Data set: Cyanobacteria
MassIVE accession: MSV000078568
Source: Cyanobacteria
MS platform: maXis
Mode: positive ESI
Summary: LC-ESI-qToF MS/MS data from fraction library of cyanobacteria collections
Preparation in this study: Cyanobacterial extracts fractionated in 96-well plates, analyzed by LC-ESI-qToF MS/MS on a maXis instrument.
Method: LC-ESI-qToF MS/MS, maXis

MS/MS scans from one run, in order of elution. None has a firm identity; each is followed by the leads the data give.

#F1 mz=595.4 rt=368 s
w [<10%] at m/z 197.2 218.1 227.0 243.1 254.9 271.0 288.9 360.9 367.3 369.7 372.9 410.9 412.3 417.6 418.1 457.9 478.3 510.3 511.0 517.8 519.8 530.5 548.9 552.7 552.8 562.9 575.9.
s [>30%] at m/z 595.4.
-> Tentative composition C31H56NaO9+. Another ion of the same compound would help confirm this.

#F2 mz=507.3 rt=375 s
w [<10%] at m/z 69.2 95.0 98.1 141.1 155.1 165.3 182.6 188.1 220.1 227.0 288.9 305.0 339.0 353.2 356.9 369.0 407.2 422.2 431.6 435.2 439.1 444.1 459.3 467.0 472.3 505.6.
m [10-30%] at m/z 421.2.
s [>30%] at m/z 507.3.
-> Tentative composition C29H47O7+. A better scan would help confirm this.

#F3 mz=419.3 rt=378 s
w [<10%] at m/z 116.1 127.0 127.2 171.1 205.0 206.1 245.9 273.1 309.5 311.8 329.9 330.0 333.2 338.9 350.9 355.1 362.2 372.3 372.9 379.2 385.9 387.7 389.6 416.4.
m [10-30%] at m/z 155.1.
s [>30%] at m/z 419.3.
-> The ion is C23H40NaO5+. Another ion of the same compound would help confirm this.

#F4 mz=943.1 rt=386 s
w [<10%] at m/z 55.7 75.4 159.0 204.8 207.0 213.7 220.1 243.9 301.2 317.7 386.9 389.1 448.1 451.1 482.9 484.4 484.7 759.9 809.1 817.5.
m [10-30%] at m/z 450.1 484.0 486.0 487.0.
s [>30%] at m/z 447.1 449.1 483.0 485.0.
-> Tentative composition C40H46Cl6N4NaO4S2+. A better scan would help confirm this. Confidence 0.78.

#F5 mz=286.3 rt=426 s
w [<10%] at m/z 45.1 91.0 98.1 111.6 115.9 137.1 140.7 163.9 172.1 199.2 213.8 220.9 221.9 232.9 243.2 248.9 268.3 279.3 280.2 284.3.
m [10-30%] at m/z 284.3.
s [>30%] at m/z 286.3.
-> The ion is C18H40NO+. A better scan would help confirm this.

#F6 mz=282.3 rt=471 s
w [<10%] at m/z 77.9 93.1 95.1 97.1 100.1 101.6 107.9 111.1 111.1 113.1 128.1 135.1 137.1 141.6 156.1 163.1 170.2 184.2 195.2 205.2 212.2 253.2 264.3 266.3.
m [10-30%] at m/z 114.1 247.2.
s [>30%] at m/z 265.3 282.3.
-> The ion is C18H36NO+. A better scan would help confirm this.

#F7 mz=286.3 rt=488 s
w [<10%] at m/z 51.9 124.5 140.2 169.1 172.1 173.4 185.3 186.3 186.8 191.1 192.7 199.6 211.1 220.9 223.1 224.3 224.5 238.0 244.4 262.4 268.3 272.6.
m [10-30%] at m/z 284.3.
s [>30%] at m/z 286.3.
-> Tentative composition C18H40NO+. A better scan would help confirm this.

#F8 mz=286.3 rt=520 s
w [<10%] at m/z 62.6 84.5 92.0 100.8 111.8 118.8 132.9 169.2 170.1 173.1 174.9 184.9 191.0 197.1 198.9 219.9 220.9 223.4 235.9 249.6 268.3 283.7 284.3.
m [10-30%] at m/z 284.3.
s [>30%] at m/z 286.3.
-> Tentative composition C18H40NO+. A better scan would help confirm this.
